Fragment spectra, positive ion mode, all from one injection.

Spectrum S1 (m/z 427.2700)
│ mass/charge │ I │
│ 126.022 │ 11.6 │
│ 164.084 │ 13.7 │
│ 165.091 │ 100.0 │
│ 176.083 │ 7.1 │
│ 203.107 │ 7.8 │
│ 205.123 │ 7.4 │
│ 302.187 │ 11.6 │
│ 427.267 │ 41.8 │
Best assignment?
Ion formula probably C24H35N4O3+. Another ion of the same compound would help confirm this. tR 4.1 min.
Peak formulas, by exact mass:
427.267: precursor
302.187: C17H24N3O2+
205.123: C13H17O2+
203.107: C13H15O2+
165.091: C10H13O2+
164.084: C10H12O2+•

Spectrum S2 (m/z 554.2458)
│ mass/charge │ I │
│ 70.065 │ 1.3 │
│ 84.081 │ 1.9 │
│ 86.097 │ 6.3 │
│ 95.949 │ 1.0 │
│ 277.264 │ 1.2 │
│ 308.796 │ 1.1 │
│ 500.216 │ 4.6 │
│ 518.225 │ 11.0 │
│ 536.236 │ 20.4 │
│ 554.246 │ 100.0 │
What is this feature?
Mass differences fit H2O to 536.236, 2 H2O to 518.225. By mass alone: 86.097 C5H12N+, 84.081 C5H10N+, 70.065 C4H8N+. Often a marker: 86.097 (leucine or isoleucine immonium); isomers are possible. Formula: undetermined. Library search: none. tR 4.1 min.

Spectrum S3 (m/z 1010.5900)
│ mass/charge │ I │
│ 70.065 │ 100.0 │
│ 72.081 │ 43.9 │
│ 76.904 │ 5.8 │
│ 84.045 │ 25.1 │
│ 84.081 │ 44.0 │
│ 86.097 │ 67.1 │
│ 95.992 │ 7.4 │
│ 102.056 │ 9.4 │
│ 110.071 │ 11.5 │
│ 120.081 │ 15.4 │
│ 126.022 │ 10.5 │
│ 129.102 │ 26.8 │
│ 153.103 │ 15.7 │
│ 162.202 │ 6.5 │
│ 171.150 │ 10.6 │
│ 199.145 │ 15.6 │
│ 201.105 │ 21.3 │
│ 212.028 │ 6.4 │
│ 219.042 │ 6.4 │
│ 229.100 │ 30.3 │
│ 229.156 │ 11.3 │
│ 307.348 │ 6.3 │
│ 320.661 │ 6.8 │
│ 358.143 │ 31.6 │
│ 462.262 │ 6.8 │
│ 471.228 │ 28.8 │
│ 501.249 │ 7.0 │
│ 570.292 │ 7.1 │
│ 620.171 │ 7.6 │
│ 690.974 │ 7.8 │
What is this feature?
By mass alone: 171.150 C9H19N2O+, 153.103 C8H13N2O+, 120.081 C8H10N+, 110.071 C5H8N3+, 102.056 C4H8NO2+, 86.097 C5H12N+, 84.081 C5H10N+, 84.045 C4H6NO+, 72.081 C4H10N+, 70.065 C4H8N+. Often a marker: 120.081 (phenylalanine immonium), 86.097 (leucine or isoleucine immonium), 84.081 (lysine or pipecolate immonium); isomers are possible. Formula: undetermined. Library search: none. tR 4.1 min.

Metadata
Organism: Mus musculus
Instrument: Q Exactive
Material: ileum
Extract: methanol-water (1:1)
Method: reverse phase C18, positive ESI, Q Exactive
Project: ABX 3D Mouse Plates 1-16
Repository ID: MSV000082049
